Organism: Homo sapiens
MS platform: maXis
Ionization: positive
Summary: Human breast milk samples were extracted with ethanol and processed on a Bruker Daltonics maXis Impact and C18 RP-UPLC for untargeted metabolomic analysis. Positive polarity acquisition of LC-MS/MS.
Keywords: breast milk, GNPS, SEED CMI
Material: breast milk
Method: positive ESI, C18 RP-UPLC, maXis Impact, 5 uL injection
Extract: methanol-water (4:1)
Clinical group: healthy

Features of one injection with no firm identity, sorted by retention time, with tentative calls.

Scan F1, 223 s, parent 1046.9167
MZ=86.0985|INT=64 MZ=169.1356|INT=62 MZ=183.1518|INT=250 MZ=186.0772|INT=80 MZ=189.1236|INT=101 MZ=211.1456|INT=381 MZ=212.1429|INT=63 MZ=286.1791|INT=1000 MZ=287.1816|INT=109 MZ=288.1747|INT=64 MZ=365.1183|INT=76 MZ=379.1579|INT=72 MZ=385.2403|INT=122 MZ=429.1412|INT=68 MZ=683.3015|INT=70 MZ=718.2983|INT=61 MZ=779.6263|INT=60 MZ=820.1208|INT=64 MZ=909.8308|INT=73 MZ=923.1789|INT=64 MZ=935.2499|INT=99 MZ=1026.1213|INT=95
Ion formula probably C68H120NO6+. A better scan would help confirm this. Confidence 0.74.
Peaks:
  385.2403 = C27H31NO+•
  288.1747 = C21H22N+
  286.1791 = C18H24NO2+
  212.1429 = C15H18N+

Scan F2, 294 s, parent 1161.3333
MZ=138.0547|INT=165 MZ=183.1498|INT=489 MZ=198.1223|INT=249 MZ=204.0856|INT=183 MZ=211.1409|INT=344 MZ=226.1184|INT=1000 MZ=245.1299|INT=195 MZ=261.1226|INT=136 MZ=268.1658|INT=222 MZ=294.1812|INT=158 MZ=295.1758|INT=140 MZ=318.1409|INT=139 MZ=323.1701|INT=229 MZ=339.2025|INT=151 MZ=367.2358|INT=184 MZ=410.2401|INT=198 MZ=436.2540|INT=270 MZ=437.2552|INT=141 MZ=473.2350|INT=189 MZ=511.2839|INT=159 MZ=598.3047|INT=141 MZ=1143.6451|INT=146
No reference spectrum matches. No confident formula.

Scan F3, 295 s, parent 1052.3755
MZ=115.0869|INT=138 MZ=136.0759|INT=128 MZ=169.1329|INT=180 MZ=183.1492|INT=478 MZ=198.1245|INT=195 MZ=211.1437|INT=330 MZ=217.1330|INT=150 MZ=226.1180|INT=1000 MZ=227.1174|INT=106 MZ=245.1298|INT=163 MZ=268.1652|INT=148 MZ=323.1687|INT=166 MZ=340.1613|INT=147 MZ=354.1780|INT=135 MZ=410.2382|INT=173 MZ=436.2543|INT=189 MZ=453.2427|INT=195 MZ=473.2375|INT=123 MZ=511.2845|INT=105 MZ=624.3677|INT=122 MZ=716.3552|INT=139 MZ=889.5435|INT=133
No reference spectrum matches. No confident formula. Small ions: 136.0759 C8H10NO+, 115.0869 C5H11N2O+.

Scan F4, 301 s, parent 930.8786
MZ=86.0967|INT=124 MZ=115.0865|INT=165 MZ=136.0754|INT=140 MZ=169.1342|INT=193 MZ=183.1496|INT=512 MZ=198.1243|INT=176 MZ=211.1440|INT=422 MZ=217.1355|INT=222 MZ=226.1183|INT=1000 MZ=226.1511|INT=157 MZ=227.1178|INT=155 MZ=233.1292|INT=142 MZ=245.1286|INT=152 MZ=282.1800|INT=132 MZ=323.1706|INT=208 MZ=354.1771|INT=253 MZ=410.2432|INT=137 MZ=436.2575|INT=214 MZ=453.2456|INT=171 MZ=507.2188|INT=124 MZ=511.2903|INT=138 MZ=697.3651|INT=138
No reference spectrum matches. No confident formula. Small ions: 169.1342 C9H17N2O+, 115.0865 C5H11N2O+, 86.0967 C5H12N+.

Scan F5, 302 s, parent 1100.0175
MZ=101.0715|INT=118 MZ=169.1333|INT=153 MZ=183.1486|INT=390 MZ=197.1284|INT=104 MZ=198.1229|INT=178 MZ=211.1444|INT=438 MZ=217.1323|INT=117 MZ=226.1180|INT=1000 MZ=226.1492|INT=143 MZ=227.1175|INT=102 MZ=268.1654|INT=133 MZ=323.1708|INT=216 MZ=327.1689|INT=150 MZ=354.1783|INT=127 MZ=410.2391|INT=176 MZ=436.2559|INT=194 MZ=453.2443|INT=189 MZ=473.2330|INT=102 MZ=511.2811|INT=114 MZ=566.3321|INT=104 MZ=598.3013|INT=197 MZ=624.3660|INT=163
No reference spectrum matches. No confident formula. Small ions: 101.0715 C4H9N2O+.

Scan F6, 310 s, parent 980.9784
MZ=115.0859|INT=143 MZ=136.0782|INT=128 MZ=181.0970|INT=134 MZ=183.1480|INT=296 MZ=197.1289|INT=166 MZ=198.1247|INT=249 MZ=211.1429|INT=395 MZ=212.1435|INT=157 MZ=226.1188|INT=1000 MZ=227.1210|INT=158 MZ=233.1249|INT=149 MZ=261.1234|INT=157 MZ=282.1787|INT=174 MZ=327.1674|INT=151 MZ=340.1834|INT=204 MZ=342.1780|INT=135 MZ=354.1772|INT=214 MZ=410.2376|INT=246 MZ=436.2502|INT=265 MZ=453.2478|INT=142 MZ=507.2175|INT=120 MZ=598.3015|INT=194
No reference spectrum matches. No confident formula. Small ions: 115.0859 C5H11N2O+.

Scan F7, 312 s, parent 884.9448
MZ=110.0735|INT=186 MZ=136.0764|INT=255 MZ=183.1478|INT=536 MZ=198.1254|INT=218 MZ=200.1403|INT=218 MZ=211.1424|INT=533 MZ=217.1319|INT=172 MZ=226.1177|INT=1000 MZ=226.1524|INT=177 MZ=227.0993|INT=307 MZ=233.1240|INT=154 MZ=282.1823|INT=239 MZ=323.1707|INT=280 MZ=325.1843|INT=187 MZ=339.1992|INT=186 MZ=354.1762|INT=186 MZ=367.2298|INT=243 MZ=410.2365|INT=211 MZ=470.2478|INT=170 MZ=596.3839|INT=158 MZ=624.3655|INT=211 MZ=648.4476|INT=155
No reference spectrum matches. No confident formula. Small ions: 136.0764 C8H10NO+.

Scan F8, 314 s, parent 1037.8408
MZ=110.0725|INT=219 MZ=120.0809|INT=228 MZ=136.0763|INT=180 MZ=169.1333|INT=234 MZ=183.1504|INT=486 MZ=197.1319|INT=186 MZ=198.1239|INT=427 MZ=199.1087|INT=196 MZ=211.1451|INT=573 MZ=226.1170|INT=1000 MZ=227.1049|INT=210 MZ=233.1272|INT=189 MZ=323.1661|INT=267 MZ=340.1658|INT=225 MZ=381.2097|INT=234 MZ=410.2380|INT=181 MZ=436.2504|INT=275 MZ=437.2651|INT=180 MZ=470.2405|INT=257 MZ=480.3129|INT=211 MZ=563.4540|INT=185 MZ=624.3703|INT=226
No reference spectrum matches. No confident formula. Small ions: 136.0763 C8H10NO+, 120.0809 C8H10N+.

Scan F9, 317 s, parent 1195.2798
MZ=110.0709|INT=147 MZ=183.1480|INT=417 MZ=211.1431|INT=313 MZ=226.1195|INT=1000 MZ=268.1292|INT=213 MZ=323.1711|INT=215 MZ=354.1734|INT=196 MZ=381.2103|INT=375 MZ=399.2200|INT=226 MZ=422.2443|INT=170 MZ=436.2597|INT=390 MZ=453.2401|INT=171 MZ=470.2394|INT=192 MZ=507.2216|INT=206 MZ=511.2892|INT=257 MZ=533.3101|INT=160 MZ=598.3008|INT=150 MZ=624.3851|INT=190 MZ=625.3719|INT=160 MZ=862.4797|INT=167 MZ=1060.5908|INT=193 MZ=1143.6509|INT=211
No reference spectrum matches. No confident formula. Small ions: 110.0709 C5H8N3+.

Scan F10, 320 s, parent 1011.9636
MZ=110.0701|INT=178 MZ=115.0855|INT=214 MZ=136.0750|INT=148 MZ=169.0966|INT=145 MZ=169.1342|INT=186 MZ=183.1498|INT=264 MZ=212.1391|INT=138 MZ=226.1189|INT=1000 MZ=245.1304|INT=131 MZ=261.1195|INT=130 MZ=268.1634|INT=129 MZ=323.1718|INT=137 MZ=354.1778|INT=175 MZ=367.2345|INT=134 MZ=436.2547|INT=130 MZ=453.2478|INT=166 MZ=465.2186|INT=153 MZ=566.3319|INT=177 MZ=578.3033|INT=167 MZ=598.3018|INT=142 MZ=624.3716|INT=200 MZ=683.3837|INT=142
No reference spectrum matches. No confident formula. Small ions: 169.1342 C9H17N2O+.
